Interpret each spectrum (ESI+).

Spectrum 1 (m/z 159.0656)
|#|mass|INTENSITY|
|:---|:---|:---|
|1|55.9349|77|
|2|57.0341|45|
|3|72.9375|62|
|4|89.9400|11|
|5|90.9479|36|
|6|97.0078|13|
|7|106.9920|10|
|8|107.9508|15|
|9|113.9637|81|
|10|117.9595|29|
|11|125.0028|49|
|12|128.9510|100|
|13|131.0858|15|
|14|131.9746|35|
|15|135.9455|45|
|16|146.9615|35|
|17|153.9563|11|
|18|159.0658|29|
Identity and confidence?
Best ion formula, uncertain: C7H11O4+. A better scan would help confirm this. Much of the strong signal is not assigned to this ion. Eluted at 2.3 min.

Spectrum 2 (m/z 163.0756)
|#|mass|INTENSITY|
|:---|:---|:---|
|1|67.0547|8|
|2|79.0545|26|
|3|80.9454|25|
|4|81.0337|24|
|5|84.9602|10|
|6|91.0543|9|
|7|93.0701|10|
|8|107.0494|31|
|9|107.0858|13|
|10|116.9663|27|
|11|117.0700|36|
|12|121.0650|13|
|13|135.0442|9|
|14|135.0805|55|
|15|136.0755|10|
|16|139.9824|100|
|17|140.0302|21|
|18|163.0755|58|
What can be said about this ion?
The ion is C10H11O2+. A better scan would help confirm this. Estimated probability 0.98. Eluted at 2.3 min.
Annotated peaks: 163.0755 = C10H11O2+ (precursor); 135.0805 = C9H11O+ loss of CO; 135.0442 = C8H7O2+ loss of C2H4; 121.0650 = C8H9O+ loss of C2H2O; 117.0700 = C9H9+ loss of CH2O2; 107.0858 = C8H11+ loss of C2O2; 107.0494 = C7H7O+ loss of C3H4O; 93.0701 = C7H9+ loss of C3H2O2; 91.0543 = C7H7+ loss of C3H4O2; 81.0337 = C5H5O+ loss of C5H6O; 79.0545 = C6H7+ loss of C4H4O2; 67.0547 = C5H7+ loss of C5H4O2

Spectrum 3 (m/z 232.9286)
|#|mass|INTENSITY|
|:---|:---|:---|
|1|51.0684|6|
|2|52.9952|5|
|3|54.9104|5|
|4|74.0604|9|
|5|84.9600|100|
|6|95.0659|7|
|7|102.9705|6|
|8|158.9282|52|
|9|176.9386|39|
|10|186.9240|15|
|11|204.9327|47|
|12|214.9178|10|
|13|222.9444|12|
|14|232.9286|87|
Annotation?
Likely inorganic or metal-containing ion. Estimated probability 0.80. Eluted at 2.4 min.

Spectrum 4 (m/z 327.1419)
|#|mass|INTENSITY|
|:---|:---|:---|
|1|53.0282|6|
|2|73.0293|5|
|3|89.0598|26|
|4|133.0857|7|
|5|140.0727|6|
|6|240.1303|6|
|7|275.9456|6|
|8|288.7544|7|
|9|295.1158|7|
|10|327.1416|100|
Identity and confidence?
Best ion formula, uncertain: C14H24NaO7+. This spectrum alone may not be enough to confirm it. Estimated probability 0.52. Eluted at 2.4 min.
Annotated peaks: 327.1416 = C14H24NaO7+ (precursor); 295.1158 = C13H20NaO6+ loss of CH4O; 133.0857 = C6H13O3+ loss of C8H11NaO4; 89.0598 = C4H9O2+; 73.0293 = C3H5O2+

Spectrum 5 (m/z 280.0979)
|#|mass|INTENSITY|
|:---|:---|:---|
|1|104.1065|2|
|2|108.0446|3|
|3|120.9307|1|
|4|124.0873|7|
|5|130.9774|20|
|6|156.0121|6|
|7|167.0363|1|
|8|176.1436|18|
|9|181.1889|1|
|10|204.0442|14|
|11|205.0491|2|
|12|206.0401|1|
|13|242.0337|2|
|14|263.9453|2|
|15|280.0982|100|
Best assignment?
Tentatively CN(CCCc1ccccc1)CCS(=O)(=O)O (C12H19NO3S, [M+Na]+). Estimated probability 0.66. Eluted at 2.4 min.
Chance of each structure for C12H19NO3S [M+Na]+: CN(CCCc1ccccc1)CCS(=O)(=O)O: 0.66; other: 0.34
Annotated peaks: 280.0982 = C12H19NNaO3S+ (precursor); 176.1436 = C12H18N+ loss of HNaO3S; 156.0121 = C6H6NO2S+ loss of C6H13NaO; 130.9774 = C2H4NaO3S+ loss of C10H15N; 108.0446 = C6H6NO+ loss of C6H13NaO2S; 104.1065 = C5H14NO+ loss of C7H5NaO2S

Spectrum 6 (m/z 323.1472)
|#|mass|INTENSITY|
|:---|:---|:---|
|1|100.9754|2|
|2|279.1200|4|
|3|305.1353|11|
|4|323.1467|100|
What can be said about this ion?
Best ion formula, uncertain: C15H24NaO6+. Estimated probability 0.64. Eluted at 2.4 min.
Annotated peaks: 323.1467 = C15H24NaO6+ (precursor); 305.1353 = C15H22NaO5+ loss of H2O; 279.1200 = C13H20NaO5+ loss of C2H4O

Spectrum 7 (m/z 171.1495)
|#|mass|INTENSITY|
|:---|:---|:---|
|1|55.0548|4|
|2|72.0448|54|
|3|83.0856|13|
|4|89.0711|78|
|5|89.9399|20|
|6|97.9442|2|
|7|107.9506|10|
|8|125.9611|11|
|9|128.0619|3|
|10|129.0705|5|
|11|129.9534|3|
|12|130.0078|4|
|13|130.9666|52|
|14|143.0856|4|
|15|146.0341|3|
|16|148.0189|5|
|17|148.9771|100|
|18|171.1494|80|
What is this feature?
Best ion formula, uncertain: C9H19N2O+. Eluted at 2.4 min.

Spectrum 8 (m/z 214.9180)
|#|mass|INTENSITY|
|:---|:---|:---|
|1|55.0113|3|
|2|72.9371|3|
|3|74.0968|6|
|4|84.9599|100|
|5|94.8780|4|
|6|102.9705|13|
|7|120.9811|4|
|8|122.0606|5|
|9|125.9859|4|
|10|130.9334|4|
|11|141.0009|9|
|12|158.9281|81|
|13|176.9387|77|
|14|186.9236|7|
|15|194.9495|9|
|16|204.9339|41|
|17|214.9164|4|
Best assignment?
Likely inorganic or metal-containing ion. Estimated probability 0.80. Eluted at 2.4 min.

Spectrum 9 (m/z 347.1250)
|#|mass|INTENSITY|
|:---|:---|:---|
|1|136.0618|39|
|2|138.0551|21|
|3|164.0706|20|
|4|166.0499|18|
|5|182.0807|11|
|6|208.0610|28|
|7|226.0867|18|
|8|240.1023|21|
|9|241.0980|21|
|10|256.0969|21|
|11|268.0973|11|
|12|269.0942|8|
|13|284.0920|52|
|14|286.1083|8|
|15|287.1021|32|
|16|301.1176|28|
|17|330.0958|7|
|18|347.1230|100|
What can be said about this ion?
Best ion formula, uncertain: C17H19N2O6+. Estimated probability 0.84. Eluted at 2.5 min.
Annotated peaks: 347.1230 = C17H19N2O6+ (precursor); 301.1176 = C16H17N2O4+ loss of CH2O2; 287.1021 = C15H15N2O4+ loss of C2H4O2; 286.1083 = C16H16NO4+ loss of CH3NO2; 284.0920 = C16H14NO4+ loss of CH5NO2; 268.0973 = C16H14NO3+ loss of CH5NO3; 256.0969 = C15H14NO3+ loss of C2H5NO3; 241.0980 = C14H13N2O2+ loss of C3H6O4; 240.1023 = C15H14NO2+ loss of C2H5NO4; 226.0867 = C14H12NO2+ loss of C3H7NO4; 208.0610 = C10H10NO4+ loss of C7H9NO2; 182.0807 = C9H12NO3+ loss of C8H7NO3; 166.0499 = C8H8NO3+ loss of C9H11NO3; 164.0706 = C9H10NO2+ loss of C8H9NO4; 138.0551 = C7H8NO2+

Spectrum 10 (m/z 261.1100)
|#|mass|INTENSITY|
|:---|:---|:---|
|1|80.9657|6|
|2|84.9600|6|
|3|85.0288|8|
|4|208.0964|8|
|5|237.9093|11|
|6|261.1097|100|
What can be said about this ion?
Best ion formula, uncertain: C13H18NaO4+. Eluted at 2.5 min.

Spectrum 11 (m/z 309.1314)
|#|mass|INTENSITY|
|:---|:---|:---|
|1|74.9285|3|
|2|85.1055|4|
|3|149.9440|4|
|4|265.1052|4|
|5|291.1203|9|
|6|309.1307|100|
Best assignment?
Best ion formula, uncertain: C14H22NaO6+. Estimated probability 0.66. Eluted at 2.5 min.
Annotated peaks: 309.1307 = C14H22NaO6+ (precursor); 291.1203 = C14H20NaO5+ loss of H2O; 265.1052 = C12H18NaO5+ loss of C2H4O

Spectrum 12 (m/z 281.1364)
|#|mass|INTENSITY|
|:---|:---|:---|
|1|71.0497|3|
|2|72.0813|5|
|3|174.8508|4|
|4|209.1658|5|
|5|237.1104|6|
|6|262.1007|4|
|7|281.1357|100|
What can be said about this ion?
Best ion formula, uncertain: C13H22NaO5+. A better scan would help confirm this. Eluted at 2.6 min.

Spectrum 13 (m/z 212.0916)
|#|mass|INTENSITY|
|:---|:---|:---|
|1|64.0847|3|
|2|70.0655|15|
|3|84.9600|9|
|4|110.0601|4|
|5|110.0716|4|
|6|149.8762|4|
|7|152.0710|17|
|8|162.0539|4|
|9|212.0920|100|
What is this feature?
Best ion formula, uncertain: C10H14NO4+. Estimated probability 0.84. Eluted at 2.6 min.
Annotated peaks: 212.0920 = C10H14NO4+ (precursor); 152.0710 = C8H10NO2+ loss of C2H4O2; 110.0601 = C6H8NO+ loss of C4H6O3; 70.0655 = C4H8N+ loss of C6H6O4

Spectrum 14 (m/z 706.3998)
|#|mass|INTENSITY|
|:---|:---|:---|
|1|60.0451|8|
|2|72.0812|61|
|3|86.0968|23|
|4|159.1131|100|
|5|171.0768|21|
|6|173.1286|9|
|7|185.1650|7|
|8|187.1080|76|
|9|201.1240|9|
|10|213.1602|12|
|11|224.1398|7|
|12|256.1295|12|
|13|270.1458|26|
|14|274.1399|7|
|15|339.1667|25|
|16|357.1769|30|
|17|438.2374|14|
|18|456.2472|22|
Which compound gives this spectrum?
Likely formula C30H55N7O12 ([M+H]+, ion C30H56N7O12+). Estimated probability 0.73. Eluted at 2.6 min.
Chance of each structure for C30H55N7O12 [M+H]+: CC(C)CC(NC(=O)C(NC(=O)C(CO)NC(=O)C(NC(=O)C(NC(=O)C(N)CO)C(C)C)C(C)O)C(C)C)C(=O)NC(C(=O)O)C(C)O (in silico): 0.17; other: 0.83
Annotated peaks: 438.2374 = C22H34N2O7+•; 274.1399 = C11H20N3O5+; 256.1295 = C11H18N3O4+; 224.1398 = C11H18N3O2+; 213.1602 = C11H21N2O2+; 201.1240 = C9H17N2O3+; 187.1080 = C8H15N2O3+; 185.1650 = C10H21N2O+; 173.1286 = C8H17N2O2+; 171.0768 = C7H11N2O3+; 159.1131 = C7H15N2O2+; 86.0968 = C5H12N+; 72.0812 = C4H10N+; 60.0451 = C2H6NO+

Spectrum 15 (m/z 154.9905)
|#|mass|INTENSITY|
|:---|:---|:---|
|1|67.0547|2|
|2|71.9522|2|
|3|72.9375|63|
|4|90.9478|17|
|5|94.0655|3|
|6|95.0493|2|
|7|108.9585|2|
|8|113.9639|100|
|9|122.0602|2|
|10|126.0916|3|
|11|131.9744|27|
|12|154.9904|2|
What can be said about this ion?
Likely inorganic or metal-containing ion. Estimated probability 0.80. Eluted at 2.6 min.

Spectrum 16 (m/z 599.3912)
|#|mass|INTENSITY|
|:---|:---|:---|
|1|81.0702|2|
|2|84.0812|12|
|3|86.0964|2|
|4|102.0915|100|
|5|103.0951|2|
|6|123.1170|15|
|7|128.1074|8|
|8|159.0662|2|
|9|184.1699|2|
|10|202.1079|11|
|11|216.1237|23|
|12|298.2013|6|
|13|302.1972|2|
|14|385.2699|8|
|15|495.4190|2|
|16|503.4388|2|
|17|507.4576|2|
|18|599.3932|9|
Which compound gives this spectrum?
Ranked ion formulas (unconfirmed): C31H55N2O9+, score 0.10. Fragments with one fitting formula: 128.1074 C7H14NO+, 123.1170 C9H15+, 102.0915 C5H12NO+, 84.0812 C5H10N+. Eluted at 2.6 min.

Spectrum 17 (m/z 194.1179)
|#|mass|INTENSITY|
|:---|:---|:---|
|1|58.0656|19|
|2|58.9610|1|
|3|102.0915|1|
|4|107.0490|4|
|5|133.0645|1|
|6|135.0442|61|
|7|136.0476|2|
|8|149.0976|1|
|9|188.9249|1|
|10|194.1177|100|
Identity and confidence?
Tentatively (4-carboxyphenyl)methyl-trimethylazanium, C[N+](C)(C)Cc1ccc(C(=O)O)cc1 (C11H16NO2, [M]+). Estimated probability 0.58. Eluted at 2.6 min.
Chance of each structure for C11H16NO2 [M]+: (4-carboxyphenyl)methyl-trimethylazanium, C[N+](C)(C)Cc1ccc(C(=O)O)cc1: 0.58; (3-carboxyphenyl)methyl-trimethylazanium, C[N+](C)(C)Cc1cccc(C(=O)O)c1: 0.06; other: 0.36
Annotated peaks: 194.1177 = C11H16NO2+ (precursor); 135.0442 = C8H7O2+ loss of C3H9N; 107.0490 = C7H7O+ loss of C4H9NO; 58.0656 = C3H8N+ loss of C8H8O2

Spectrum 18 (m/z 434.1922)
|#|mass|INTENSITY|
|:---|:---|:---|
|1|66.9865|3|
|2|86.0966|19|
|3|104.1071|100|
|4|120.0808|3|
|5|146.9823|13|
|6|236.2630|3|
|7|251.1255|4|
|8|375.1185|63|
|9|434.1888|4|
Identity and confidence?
A weak lead: LPC 9:1;O, C17H34NO8P, [M+Na]+. Estimated probability 0.51. Eluted at 2.7 min.
Annotated peaks: 434.1888 = C17H34NNaO8P+ (precursor); 375.1185 = C14H25NaO8P+ loss of C3H9N; 251.1255 = C12H20NaO4+ loss of C5H14NO4P; 146.9823 = C2H5NaO4P+; 104.1071 = C5H14NO+; 86.0966 = C5H12N+

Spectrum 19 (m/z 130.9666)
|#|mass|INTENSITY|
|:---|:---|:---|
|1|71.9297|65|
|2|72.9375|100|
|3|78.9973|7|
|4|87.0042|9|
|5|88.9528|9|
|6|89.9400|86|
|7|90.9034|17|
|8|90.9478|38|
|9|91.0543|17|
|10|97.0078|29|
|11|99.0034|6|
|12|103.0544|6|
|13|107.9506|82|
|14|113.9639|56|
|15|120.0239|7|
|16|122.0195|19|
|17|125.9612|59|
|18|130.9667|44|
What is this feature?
Reads as iron adduct ion (FeC2H5NO2+). Estimated probability 0.97. Eluted at 2.7 min.

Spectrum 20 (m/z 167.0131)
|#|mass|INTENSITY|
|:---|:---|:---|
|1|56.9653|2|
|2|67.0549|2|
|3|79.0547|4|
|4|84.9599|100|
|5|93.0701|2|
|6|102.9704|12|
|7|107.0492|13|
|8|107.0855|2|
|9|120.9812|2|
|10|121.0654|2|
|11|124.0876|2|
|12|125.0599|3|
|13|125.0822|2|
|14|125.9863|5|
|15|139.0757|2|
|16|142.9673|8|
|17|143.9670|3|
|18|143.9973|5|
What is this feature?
Reads as calcium adduct ion (CaC5H7N2O2+). Estimated probability 0.86. Eluted at 2.7 min.

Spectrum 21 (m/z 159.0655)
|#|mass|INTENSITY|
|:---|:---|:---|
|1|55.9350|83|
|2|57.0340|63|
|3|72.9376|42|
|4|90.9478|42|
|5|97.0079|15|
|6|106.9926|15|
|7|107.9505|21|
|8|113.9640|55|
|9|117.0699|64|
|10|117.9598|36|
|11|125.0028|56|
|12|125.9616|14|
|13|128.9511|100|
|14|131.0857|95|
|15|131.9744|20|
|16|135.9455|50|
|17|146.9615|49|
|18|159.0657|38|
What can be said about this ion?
Best ion formula, uncertain: C7H11O4+. A better scan would help confirm this. Much of the strong signal is not assigned to this ion. Eluted at 2.8 min.

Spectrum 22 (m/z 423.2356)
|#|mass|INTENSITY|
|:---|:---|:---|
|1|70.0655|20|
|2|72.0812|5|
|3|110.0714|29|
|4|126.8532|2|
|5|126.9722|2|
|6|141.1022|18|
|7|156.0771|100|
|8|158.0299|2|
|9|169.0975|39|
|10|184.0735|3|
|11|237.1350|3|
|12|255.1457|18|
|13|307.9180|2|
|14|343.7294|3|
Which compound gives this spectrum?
Likely formula C19H30N6O5 ([M+H]+, ion C19H31N6O5+). Estimated probability 0.87. Eluted at 2.8 min.
Chance of each structure for C19H30N6O5 [M+H]+: CC(NC(=O)C1CCCN1)C(=O)NC(C(=O)NC(Cc1cnc[nH]1)C(=O)O)C(C)C (in silico): 0.13; CC(N)C(=O)N1CCCC1C(=O)NC(C(=O)NC(Cc1cnc[nH]1)C(=O)O)C(C)C (in silico): 0.08; other: 0.79
Annotated peaks: 255.1457 = C11H19N4O3+ loss of C8H12N2O2; 169.0975 = C8H13N2O2+; 156.0771 = C6H10N3O2+; 141.1022 = C7H13N2O+; 110.0714 = C5H8N3+; 72.0812 = C4H10N+; 70.0655 = C4H8N+

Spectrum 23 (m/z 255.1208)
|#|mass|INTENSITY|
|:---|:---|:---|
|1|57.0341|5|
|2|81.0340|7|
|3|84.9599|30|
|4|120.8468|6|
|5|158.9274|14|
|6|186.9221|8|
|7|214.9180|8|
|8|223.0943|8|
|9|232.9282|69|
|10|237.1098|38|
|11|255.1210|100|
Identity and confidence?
Likely inorganic or metal-containing ion. Estimated probability 0.80. Eluted at 2.8 min.

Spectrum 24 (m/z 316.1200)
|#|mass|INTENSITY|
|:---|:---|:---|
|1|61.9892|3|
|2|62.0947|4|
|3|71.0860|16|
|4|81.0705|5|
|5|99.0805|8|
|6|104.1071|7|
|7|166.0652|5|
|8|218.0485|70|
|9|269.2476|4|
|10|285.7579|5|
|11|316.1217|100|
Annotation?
Likely formula C17H18ClN3O ([M+H]+, ion C17H19ClN3O+). A better scan would help confirm this. Estimated probability 0.73. Eluted at 2.9 min.
Annotated peaks: 316.1217 = C17H19ClN3O+ (precursor); 218.0485 = C11H9ClN3+ loss of C6H10O; 166.0652 = C12H8N+ loss of C5H11ClN2O; 104.1071 = C5H14NO+; 99.0805 = C6H11O+; 81.0705 = C6H9+; 71.0860 = C5H11+

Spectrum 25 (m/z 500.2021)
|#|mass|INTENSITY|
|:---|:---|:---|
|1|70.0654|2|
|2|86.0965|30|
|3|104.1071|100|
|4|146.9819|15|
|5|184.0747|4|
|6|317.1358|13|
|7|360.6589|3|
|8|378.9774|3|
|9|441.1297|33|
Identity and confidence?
Losses from the precursor: C3H9N to 441.1297. Fragments with one fitting formula: 104.1071 C5H14NO+, 86.0965 C5H12N+. Commonly read as 104.1071 (choline), though other structures fit. Eluted at 2.9 min.

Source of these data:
Organism or sample type: Mus musculus
Mass spectrometer: Q Exactive
Preparation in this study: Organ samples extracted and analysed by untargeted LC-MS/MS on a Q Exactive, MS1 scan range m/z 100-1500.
Sex: female
Material: heart
Study: ABX 3D Mouse Plates 22-28
Tags: 3DMouse
MassIVE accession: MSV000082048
